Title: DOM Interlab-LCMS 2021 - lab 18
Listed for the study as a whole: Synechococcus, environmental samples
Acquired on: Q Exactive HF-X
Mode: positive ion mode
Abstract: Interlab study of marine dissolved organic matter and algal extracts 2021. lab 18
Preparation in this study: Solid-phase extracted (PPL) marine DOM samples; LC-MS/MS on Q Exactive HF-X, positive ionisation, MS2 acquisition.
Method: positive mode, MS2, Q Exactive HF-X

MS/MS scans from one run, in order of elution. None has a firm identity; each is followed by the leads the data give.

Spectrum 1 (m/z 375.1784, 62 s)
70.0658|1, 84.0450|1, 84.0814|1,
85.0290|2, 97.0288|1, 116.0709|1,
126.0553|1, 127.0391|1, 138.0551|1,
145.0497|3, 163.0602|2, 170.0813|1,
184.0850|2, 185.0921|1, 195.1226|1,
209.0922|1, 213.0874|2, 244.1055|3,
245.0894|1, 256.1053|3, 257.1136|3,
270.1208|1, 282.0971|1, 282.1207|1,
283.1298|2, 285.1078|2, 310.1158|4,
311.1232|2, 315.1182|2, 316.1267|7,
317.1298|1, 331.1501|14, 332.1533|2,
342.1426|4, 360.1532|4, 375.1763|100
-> Ion C16H27N2O8+, likely [M+H]+ of C16H26N2O8; structure open. (p = 0.85).
Assigned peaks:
375.1763: C16H27N2O8+ (precursor)
360.1532: C15H24N2O8+•
342.1426: C15H22N2O7+•
331.1501: C14H23N2O7+
316.1267: C13H20N2O7+•
315.1182: C13H19N2O7+
311.1232: C14H19N2O6+
310.1158: C14H18N2O6+•
285.1078: C12H17N2O6+
283.1298: C13H19N2O5+
282.1207: C10H20NO8+
282.0971: C13H16NO6+
257.1136: C11H17N2O5+
256.1053: C11H16N2O5+•
244.1055: C10H16N2O5+•
213.0874: C9H13N2O4+
209.0922: C10H13N2O3+
195.1226: C8H19O5+
185.0921: C8H13N2O3+
184.0850: C8H12N2O3+•
170.0813: C8H12NO3+
163.0602: C6H11O5+
145.0497: C6H9O4+
138.0551: C7H8NO2+
127.0391: C6H7O3+
126.0553: C6H8NO2+
116.0709: C5H10NO2+
97.0288: C5H5O2+
85.0290: C4H5O2+
84.0814: C5H10N+
84.0450: C4H6NO+
70.0658: C4H8N+

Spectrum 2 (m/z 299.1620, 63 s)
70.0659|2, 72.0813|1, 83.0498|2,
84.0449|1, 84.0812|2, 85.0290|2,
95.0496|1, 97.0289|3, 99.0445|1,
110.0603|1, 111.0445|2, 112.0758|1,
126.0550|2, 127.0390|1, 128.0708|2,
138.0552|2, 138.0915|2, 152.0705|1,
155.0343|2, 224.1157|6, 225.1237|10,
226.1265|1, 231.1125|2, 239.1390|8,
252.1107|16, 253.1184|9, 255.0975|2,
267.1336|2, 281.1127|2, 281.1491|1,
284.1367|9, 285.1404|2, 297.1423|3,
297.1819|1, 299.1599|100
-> Ion formula probably C14H23N2O5+. (p = 0.80).
Assigned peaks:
299.1599: C14H23N2O5+ (precursor)
284.1367: C13H20N2O5+•
281.1491: C14H21N2O4+
267.1336: C13H19N2O4+
255.0975: C11H15N2O5+
253.1184: C12H17N2O4+
252.1107: C12H16N2O4+•
239.1390: C12H19N2O3+
231.1125: C13H15N2O2+
225.1237: C11H17N2O3+
224.1157: C11H16N2O3+•
155.0343: C7H7O4+
152.0705: C8H10NO2+
138.0915: C8H12NO+
138.0552: C7H8NO2+
128.0708: C6H10NO2+
127.0390: C6H7O3+
126.0550: C6H8NO2+
112.0758: C6H10NO+
111.0445: C6H7O2+
110.0603: C6H8NO+
99.0445: C5H7O2+
97.0289: C5H5O2+
95.0496: C6H7O+
85.0290: C4H5O2+
84.0812: C5H10N+
84.0449: C4H6NO+
83.0498: C5H7O+
72.0813: C4H10N+
70.0659: C4H8N+

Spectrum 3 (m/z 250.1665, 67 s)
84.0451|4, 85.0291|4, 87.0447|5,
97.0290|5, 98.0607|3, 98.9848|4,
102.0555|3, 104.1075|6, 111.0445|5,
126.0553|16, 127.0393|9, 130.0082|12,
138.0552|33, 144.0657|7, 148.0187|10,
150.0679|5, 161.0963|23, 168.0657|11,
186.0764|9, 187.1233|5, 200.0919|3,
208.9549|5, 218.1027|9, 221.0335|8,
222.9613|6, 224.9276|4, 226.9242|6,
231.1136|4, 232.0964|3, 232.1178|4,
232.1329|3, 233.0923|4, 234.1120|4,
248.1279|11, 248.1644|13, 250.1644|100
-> Neutral losses: C6H10O4 to 104.1075. Fragments with one fitting formula: 104.1075 C5H14NO+, 102.0555 C4H8NO2+, 87.0447 C4H7O2+. No confident formula. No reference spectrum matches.

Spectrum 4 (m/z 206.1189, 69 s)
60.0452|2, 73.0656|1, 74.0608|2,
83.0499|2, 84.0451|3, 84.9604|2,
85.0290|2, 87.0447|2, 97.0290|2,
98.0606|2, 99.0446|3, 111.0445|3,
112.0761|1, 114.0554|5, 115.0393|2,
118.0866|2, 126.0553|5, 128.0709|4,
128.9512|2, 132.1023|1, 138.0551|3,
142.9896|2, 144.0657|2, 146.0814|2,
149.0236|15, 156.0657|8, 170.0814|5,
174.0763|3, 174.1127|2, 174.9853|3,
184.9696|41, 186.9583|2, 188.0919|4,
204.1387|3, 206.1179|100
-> Ion formula probably C12H16NO2+. The call may need more than this one scan.

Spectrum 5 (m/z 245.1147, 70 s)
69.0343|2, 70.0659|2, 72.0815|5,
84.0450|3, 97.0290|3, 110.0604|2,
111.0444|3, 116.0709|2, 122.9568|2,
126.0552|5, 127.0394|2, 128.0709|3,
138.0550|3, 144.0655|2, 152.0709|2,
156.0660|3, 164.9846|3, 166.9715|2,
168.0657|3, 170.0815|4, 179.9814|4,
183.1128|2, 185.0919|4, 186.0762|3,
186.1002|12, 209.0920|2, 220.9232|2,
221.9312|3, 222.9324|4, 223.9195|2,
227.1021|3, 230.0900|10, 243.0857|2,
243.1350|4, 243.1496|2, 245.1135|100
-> Tentatively Palythine, COC1=C(N)CC(O)(CO)CC1=NCC(=O)O (C10H16N2O5, [M+H]+). (p = 0.51).
Ranked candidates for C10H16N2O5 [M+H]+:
Palythine, COC1=C(N)CC(O)(CO)CC1=NCC(=O)O (0.51)
none of these (0.49)
Assigned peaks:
245.1135: C10H17N2O5+ (precursor)
230.0900: C9H14N2O5+•
227.1021: C10H15N2O4+
209.0920: C10H13N2O3+
186.0762: C8H12NO4+
185.0919: C8H13N2O3+
183.1128: C9H15N2O2+
170.0815: C8H12NO3+
168.0657: C8H10NO3+
156.0660: C7H10NO3+
152.0709: C8H10NO2+
144.0655: C6H10NO3+
138.0550: C7H8NO2+
128.0709: C6H10NO2+
127.0394: C6H7O3+
126.0552: C6H8NO2+
116.0709: C5H10NO2+
111.0444: C6H7O2+
110.0604: C6H8NO+
97.0290: C5H5O2+
84.0450: C4H6NO+
72.0815: C4H10N+
70.0659: C4H8N+
69.0343: C4H5O+

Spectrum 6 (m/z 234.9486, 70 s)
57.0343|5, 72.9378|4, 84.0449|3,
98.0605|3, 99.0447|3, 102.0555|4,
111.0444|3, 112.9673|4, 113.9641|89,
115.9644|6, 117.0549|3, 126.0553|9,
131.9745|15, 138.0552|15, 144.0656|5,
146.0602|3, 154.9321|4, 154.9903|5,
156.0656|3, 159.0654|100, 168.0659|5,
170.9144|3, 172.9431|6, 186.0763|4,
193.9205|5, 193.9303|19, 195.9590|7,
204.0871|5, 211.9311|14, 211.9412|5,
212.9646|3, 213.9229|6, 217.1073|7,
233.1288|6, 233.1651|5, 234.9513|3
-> Likely iron adduct ion: FeC9H6NOCl+. (p = 0.76)

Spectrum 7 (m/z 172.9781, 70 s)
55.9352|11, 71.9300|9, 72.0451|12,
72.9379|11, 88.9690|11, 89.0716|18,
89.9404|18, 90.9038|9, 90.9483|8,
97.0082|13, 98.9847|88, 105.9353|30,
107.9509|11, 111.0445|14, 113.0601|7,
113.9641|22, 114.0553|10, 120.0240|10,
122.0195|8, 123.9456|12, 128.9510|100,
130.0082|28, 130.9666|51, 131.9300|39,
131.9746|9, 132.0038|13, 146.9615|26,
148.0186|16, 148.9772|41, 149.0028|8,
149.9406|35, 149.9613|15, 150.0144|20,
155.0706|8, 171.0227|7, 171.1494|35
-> Likely inorganic or metal-containing ion. (p = 0.80)

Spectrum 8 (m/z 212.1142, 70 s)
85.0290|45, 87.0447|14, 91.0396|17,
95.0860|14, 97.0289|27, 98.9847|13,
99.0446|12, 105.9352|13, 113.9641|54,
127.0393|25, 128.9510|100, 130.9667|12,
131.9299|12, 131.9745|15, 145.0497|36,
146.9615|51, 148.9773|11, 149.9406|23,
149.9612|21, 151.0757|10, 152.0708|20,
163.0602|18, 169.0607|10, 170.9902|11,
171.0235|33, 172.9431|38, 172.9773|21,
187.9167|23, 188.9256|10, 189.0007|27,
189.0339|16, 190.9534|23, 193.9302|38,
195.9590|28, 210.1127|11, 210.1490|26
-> Composition C7H18NO6+; not identified further. This scan alone may not settle the call. Much of the strong signal is not assigned to this ion.

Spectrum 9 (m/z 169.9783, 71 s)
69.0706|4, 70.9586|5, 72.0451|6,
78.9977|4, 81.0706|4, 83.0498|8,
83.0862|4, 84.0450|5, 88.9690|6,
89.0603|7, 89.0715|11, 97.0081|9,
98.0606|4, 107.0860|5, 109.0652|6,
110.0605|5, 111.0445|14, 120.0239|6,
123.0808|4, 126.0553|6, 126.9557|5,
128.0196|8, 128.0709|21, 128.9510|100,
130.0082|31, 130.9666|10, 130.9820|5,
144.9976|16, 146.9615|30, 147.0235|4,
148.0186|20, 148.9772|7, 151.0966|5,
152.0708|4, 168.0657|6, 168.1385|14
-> Likely iron adduct ion: FeC4H6N2O2+. This scan alone may not settle the call. (p = 0.94)

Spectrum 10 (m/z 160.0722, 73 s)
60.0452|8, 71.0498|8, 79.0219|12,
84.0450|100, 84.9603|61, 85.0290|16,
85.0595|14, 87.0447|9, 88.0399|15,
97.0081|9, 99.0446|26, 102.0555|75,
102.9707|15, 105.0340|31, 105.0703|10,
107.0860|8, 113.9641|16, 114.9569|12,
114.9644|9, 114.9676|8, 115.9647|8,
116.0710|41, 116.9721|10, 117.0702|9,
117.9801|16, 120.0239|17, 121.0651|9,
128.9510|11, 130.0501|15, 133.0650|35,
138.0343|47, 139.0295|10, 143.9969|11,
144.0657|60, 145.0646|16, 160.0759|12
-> Ion formula probably C5H10N3O3+. Much of the strong signal is not assigned to this ion.

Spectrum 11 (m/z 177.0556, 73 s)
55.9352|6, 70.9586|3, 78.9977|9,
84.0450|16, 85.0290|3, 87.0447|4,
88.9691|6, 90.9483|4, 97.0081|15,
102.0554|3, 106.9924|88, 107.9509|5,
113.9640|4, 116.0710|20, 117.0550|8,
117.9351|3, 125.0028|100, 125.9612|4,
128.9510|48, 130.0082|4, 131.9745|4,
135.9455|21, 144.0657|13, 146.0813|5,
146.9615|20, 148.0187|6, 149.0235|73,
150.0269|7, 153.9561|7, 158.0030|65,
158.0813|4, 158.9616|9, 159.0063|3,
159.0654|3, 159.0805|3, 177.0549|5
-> Ion formula probably C10H9O3+. May be an in-source fragment. Much of the strong signal is not assigned to this ion.

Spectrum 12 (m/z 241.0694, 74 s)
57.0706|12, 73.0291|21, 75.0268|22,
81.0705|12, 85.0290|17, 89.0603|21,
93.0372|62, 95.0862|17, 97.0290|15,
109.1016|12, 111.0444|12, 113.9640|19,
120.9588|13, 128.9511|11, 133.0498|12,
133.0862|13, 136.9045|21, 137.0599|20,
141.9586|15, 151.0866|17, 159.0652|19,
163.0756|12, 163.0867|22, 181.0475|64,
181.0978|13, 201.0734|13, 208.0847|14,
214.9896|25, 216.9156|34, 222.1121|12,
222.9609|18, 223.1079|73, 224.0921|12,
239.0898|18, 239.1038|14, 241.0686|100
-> Ion C9H14NaO6+, likely [M+Na]+ of C9H14O6; structure open.

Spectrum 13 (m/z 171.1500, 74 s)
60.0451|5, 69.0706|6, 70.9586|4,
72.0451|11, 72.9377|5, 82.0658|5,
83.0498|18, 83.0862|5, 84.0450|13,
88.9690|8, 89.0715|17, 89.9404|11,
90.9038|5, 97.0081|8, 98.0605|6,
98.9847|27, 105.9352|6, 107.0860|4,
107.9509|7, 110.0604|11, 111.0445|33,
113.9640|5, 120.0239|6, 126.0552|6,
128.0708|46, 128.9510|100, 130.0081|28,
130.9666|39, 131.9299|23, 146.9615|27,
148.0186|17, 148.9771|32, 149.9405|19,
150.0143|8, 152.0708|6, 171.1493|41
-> Ion formula probably C9H19N2O+. This scan alone may not settle the call. Much of the strong signal is not assigned to this ion.

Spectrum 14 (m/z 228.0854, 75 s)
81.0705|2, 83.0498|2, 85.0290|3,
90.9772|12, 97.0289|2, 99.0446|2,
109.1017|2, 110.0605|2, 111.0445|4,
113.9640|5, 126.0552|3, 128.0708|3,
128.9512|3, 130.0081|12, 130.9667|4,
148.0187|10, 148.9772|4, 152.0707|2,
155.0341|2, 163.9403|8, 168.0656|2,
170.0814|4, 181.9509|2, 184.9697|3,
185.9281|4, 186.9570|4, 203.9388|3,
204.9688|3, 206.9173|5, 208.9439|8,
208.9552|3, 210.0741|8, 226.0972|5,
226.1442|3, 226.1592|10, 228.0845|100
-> Composition C8H15NNaO5+; not identified further. This ion alone may not settle the call.

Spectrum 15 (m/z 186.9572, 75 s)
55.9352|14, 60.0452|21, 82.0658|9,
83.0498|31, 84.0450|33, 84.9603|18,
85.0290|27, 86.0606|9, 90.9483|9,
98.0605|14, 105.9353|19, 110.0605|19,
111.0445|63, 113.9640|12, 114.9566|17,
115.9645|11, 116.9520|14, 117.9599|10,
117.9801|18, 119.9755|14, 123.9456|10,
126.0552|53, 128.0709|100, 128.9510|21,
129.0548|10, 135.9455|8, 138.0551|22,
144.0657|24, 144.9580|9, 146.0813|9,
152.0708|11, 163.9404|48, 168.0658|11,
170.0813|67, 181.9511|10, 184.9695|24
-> Likely inorganic or metal-containing ion. This scan alone may not settle the call. (p = 0.78)
